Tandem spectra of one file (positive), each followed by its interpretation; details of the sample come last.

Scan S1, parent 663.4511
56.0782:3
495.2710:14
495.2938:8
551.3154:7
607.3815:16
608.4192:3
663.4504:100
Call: Composition C42H64O4P+; not identified further. This scan alone may not settle the call. Observed at 4.0 min.

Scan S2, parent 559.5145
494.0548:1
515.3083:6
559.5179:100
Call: Composition C34H68N2NaO2+; not identified further. Another ion of the same compound would help confirm this. Observed at 3.9 min.

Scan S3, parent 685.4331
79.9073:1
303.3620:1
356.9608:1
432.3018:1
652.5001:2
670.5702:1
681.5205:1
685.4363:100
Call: Composition C42H63NaO4P+; not identified further. Another ion of the same compound would help confirm this. Observed at 3.8 min.

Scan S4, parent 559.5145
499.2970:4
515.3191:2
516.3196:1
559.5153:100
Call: Composition C34H68N2NaO2+; not identified further. Another ion of the same compound would help confirm this. Observed at 3.8 min.

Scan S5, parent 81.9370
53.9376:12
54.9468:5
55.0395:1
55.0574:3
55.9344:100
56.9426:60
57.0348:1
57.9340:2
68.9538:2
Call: Likely inorganic or metal-containing ion. Observed at 4.1 min.

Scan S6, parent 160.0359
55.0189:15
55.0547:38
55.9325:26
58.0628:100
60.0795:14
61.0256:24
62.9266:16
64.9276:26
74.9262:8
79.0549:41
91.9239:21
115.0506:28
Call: Tentative composition C7H7NNaO2+. This scan alone may not settle the call. Some main peaks are unassigned, so the spectrum may be mixed. Observed at 4.0 min.

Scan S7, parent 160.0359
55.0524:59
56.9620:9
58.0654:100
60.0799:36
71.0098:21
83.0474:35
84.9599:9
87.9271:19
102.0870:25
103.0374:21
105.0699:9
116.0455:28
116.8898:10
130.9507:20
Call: Tentative composition C7H7NNaO2+. This scan alone may not settle the call. Some main peaks are unassigned, so the spectrum may be mixed. Observed at 4.0 min.

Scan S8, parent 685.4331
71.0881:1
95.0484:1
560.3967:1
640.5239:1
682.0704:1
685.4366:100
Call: Composition C42H63NaO4P+; not identified further. Another ion of the same compound would help confirm this. Observed at 3.9 min.

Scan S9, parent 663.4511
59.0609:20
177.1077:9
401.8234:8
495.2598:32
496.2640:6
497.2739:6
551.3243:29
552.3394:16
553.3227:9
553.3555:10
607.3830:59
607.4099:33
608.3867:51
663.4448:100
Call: [M+H]+ of C42H63O4P; best candidate, uncertain: Tris(2,4-di-tert-butylphenyl)phosphate, CC(C)(C)c1ccc(OP(=O)(Oc2ccc(C(C)(C)C)cc2C(C)(C)C)Oc2ccc(C(C)(C)C)cc2C(C)(C)C)c(C(C)(C)C)c1. Observed at 4.0 min.

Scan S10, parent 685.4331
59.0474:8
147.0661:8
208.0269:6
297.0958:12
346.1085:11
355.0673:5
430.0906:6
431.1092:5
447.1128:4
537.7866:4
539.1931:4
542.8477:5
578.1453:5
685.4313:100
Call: Composition C42H63NaO4P+; not identified further. Another ion of the same compound would help confirm this. Observed at 4.0 min.

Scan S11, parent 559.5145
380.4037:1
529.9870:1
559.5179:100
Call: [M+Na]+ of C34H68N2O2; a weak lead is N-[2-(hexadecanoylamino)ethyl]hexadecanamide, CCCCCCCCCCCCCCCC(=O)NCCNC(=O)CCCCCCCCCCCCCCC or something close to it. Likely class: Fatty Acyls. Another ion of the same compound would help confirm this. Observed at 3.9 min.

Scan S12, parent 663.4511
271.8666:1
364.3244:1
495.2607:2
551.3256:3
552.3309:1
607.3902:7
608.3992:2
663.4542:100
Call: [M+H]+ of C42H63O4P, probably Tris(2,4-di-tert-butylphenyl)phosphate, CC(C)(C)c1ccc(OP(=O)(Oc2ccc(C(C)(C)C)cc2C(C)(C)C)Oc2ccc(C(C)(C)C)cc2C(C)(C)C)c(C(C)(C)C)c1. Observed at 3.9 min.
Annotated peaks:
- 495.2607 C30H40O4P+
- 551.3256 C34H48O4P+
- 607.3902 C38H56O4P+ (loss of C4H8)
- 663.4542 C42H64O4P+ (precursor)
Ranked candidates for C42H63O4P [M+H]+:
- Tris(2,4-di-tert-butylphenyl)phosphate, CC(C)(C)c1ccc(OP(=O)(Oc2ccc(C(C)(C)C)cc2C(C)(C)C)Oc2ccc(C(C)(C)C)cc2C(C)(C)C)c(C(C)(C)C)c1 (87%)
- none of these (13%)

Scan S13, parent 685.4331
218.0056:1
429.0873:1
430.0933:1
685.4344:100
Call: Tentative composition C42H63NaO4P+. Another ion of the same compound would help confirm this. Observed at 4.0 min.

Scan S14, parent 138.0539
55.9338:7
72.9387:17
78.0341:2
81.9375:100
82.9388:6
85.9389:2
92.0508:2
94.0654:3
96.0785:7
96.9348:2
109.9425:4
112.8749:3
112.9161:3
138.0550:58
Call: Composition C7H8NO2+; not identified further. This scan alone may not settle the call. Some main peaks are unassigned, so the spectrum may be mixed. Observed at 4.1 min.

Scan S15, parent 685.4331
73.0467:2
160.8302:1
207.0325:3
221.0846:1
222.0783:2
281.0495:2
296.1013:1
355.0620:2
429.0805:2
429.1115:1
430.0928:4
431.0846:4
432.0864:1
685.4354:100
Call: Tentative composition C42H63NaO4P+. Another ion of the same compound would help confirm this. Observed at 3.9 min.

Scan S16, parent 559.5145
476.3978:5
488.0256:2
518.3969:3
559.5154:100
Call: Composition C34H68N2NaO2+; not identified further. Another ion of the same compound would help confirm this. Observed at 3.9 min.

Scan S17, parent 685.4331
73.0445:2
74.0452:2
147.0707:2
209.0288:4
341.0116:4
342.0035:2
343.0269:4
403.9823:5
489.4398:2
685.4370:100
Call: Composition C42H63NaO4P+; not identified further. Another ion of the same compound would help confirm this. Observed at 4.0 min.

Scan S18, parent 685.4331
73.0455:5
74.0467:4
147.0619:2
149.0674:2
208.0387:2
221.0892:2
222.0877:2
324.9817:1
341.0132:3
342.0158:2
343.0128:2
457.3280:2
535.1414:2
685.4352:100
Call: Composition C42H63NaO4P+; not identified further. Another ion of the same compound would help confirm this. Observed at 3.9 min.

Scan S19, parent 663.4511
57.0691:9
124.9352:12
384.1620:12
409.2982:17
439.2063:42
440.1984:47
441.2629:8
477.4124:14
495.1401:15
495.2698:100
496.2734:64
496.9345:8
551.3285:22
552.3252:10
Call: [M+H]+ of C42H63O4P; best candidate, uncertain: Tris(2,4-di-tert-butylphenyl)phosphate, CC(C)(C)c1ccc(OP(=O)(Oc2ccc(C(C)(C)C)cc2C(C)(C)C)Oc2ccc(C(C)(C)C)cc2C(C)(C)C)c(C(C)(C)C)c1. Observed at 4.0 min.

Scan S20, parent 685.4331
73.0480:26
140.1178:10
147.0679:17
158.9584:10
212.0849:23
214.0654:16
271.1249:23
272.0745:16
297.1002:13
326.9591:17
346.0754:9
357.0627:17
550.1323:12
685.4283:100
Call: Tentative composition C42H63NaO4P+. Another ion of the same compound would help confirm this. Observed at 4.0 min.

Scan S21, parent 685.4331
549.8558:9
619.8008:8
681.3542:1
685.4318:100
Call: Composition C42H63NaO4P+; not identified further. Another ion of the same compound would help confirm this. Observed at 4.0 min.

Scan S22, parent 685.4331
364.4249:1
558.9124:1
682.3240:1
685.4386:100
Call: Composition C42H63NaO4P+; not identified further. Another ion of the same compound would help confirm this. Observed at 3.9 min.

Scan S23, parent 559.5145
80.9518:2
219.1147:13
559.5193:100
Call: Composition C34H68N2NaO2+; not identified further. Another ion of the same compound would help confirm this. Observed at 4.0 min.

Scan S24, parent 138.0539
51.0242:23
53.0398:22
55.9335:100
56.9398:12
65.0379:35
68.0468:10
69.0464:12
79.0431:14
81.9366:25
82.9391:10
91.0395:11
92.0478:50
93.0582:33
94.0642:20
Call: Composition C7H8NO2+; not identified further. Likely class: Pyridines and derivatives. Observed at 4.1 min.
Annotated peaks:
- 51.0242 C4H3+ (loss of C3H5NO2)
- 53.0398 C4H5+ (loss of C3H3NO2)
- 65.0379 C5H5+ (loss of C2H3NO2)
- 92.0478 C6H6N+ (loss of CH2O2)
- 94.0642 C6H8N+ (loss of CO2)

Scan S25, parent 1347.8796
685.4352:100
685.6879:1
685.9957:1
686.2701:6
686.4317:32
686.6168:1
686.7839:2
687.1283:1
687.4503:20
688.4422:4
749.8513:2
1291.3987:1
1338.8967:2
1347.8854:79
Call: Composition C84H126NaO8P2+; not identified further. Another ion of the same compound would help confirm this. Some main peaks are unassigned, so the spectrum may be mixed. Observed at 3.8 min.

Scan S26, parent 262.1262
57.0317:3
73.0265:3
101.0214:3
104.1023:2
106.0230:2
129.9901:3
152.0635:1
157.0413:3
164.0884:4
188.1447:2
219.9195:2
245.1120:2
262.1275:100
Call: Tentative composition C11H20NO6+. This scan alone may not settle the call. Observed at 4.0 min.

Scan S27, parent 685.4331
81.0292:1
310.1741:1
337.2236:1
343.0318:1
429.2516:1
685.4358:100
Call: Ion C42H63NaO4P+, likely [M+Na]+ of C42H63O4P; structure open. Another ion of the same compound would help confirm this. Observed at 3.9 min.
Annotated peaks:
- 81.0292 C3H6NaO+
- 685.4358 C42H63NaO4P+ (precursor)

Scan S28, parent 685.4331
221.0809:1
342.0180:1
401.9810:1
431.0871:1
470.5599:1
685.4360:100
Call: Composition C42H63NaO4P+; not identified further. Another ion of the same compound would help confirm this. Observed at 3.9 min.

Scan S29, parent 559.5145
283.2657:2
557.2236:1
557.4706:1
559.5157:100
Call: Composition C34H68N2NaO2+; not identified further. Another ion of the same compound would help confirm this. Observed at 4.0 min.

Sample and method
Organism: Antarctic bacteria
Instrument: Agilent QTOF
Sample metadata: treatment: sodium nitroprusside (SNP)
Project: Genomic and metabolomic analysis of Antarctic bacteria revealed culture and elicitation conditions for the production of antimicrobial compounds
Keywords: Metabolome, Antarctic, Bacteria
